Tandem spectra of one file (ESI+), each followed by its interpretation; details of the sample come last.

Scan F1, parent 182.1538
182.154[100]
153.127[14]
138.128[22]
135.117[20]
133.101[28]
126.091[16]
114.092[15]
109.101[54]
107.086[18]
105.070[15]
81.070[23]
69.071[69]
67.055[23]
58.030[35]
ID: Losses from the precursor: C4H8 to 126.091, C5H8 to 114.092. Fragment formulas: 109.101 C8H13+, 69.071 C5H9+. Likely formula C11H19NO ([M+H]+, ion C11H20NO+). Collision energy 27.5.

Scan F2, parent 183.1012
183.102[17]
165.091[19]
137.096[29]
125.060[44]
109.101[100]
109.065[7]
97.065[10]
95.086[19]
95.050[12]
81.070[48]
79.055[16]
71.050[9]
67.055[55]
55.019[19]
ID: Losses from the precursor: H2O to 165.091, CH2O2 to 137.096, C2H2O3 to 109.101. Assigned ions: 109.101 C8H13+, 67.055 C5H7+. Likely formula C10H14O3 ([M+H]+, ion C10H15O3+). Collision energy 27.5.

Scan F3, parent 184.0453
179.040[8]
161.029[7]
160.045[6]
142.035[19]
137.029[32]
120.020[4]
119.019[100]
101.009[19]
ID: Likely magnesium adduct ion: MgC6H10NO4+. Collision energy 27.5.

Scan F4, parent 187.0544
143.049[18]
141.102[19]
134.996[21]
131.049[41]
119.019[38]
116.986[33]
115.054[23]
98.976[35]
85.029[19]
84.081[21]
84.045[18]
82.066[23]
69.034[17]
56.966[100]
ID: Low-mass fragments fit 85.029 C4H5O2+, 84.081 C5H10N+, 82.066 C5H8N+. No formula scored well. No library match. Collision energy 27.5.

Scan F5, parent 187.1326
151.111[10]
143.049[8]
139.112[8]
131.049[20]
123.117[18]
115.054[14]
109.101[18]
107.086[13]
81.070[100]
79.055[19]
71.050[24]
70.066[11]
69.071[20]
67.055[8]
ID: Losses from the precursor: CH2O2 + H2O to 123.117. Low-mass fragments fit 123.117 C9H15+, 109.101 C8H13+, 81.070 C6H9+. No formula scored well. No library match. Collision energy 27.5.

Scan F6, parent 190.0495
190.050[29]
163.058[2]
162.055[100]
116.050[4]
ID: Losses from the precursor: CO to 162.055. Tentatively Kynurenic acid, O=C(O)c1cc(=O)c2ccccc2[nH]1 (C10H7NO3, [M+H]+). Collision energy 27.5.
Possible structures for C10H7NO3 [M+H]+ (probability): Kynurenic acid, O=C(O)c1cc(=O)c2ccccc2[nH]1 (65%); 8-hydroxy-2-quinolinecarboxylic acid, O=C(O)c1ccc2cccc(O)c2n1 (5%); something else (30%)

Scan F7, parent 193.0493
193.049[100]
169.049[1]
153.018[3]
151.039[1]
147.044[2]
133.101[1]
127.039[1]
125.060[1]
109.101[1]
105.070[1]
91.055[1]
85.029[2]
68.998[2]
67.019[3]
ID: Losses from the precursor: C2H2O to 151.039, CH2O2 to 147.044. Peaks explained: 153.018 C7H5O4+, 147.044 C9H7O2+, 105.070 C8H9+, 85.029 C4H5O2+, 68.998 C3HO2+, 67.019 C4H3O+. Tentatively Noreugenin, Cc1cc(=O)c2c(O)cc(O)cc2o1 (C10H8O4, [M+H]+). Collision energy 27.5.
Possible structures for C10H8O4 [M+H]+ (probability): Noreugenin, Cc1cc(=O)c2c(O)cc(O)cc2o1 (52%); 2,7-dimethylpyrano[2,3-b]pyran-4,5-dione, Cc1cc(=O)c2c(=O)cc(C)oc2o1 (4%); something else (44%)

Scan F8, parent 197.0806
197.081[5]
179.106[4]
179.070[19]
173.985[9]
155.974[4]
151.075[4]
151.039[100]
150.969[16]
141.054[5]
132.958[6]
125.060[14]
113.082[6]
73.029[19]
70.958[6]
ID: Losses from the precursor: H2O to 179.070, C2H6O to 151.039. Assigned ions: 151.039 C8H7O3+, 73.029 C3H5O2+. Tentatively beta-Hydroxypropiovanillone, COc1cc(C(=O)CCO)ccc1O (C10H12O4, [M+H]+). Likely class: Organooxygen compounds. Collision energy 27.5.
Possible structures for C10H12O4 [M+H]+ (probability): beta-Hydroxypropiovanillone, COc1cc(C(=O)CCO)ccc1O (61%); something else (39%)

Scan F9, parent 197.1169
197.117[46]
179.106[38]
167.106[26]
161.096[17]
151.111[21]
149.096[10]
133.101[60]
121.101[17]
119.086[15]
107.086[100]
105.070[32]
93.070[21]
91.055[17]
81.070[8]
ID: Losses from the precursor: H2O to 179.106, CH2O to 167.106, CH2O2 to 151.111, CH2O2 + H2O to 133.101. Likely Loliolide, CC1(C)CC(O)CC2(C)OC(=O)C=C12 (C11H16O3, [M+H]+). Collision energy 27.5.
Possible structures for C11H16O3 [M+H]+ (probability): Loliolide, CC1(C)CC(O)CC2(C)OC(=O)C=C12 (72%); CC1C2CC(C1CO)C1C(=O)OCC21 (5%); something else (23%)

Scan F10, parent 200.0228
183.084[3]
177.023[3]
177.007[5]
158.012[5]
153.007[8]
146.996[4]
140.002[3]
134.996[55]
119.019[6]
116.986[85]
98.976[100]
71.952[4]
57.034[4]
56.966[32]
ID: Reads as inorganic or metal-containing ion. Collision energy 27.5.

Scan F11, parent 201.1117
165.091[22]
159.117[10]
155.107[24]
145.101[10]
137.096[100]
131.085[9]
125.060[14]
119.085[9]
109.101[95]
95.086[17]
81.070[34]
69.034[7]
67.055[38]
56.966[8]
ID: Losses from the precursor: 2 H2O to 165.091, CH2O2 to 155.107, CH2O2 + H2O to 137.096. Fragments: 137.096 C9H13O+, 109.101 C8H13+, 67.055 C5H7+. Likely formula C10H16O4 ([M+H]+, ion C10H17O4+). Collision energy 27.5.

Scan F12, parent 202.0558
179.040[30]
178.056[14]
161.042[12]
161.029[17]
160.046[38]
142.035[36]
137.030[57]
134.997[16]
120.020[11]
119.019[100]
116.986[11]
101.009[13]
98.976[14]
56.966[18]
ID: Losses from the precursor: C2H2O to 160.046, C2H4O2 to 142.035. No formula scored well. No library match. Collision energy 27.5.

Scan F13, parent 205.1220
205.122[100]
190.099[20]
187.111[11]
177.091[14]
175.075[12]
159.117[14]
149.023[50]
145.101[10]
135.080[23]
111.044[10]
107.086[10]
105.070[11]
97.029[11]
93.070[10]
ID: Losses from the precursor: H2O to 187.111, C2H4 to 177.091, CH2O2 to 159.117, C2H4O2 to 145.101. Peaks explained: 159.117 C12H15+, 135.080 C9H11O+. Composition C13H17O2+; not identified further. Collision energy 27.5.

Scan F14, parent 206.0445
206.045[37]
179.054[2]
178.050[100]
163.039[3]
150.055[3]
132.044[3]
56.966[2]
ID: Losses from the precursor: CO to 178.050. Likely xanthurenic acid, O=C(O)c1cc(O)c2cccc(O)c2n1 (C10H7NO4, [M+H]+). Collision energy 27.5.
Possible structures for C10H7NO4 [M+H]+ (probability): xanthurenic acid, O=C(O)c1cc(O)c2cccc(O)c2n1 (70%); 6-hydroxykynurenic acid, O=C(O)c1cc(=O)c2cc(O)ccc2[nH]1 (4%); something else (26%)

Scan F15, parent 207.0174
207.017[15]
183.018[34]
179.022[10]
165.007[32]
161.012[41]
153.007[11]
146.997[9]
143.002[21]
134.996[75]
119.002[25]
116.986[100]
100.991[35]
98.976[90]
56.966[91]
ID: Losses from the precursor: C2H2O to 165.007, CH2O2 to 161.012, CH2O2 + H2O to 143.002. No formula scored well. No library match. Collision energy 27.5.

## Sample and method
Study organism: Dioscorea bulbifera
MS platform: Q Exactive
Data set: Reference metabolome of Dioscorea bulbifera, several tissues, redundant spectra removed
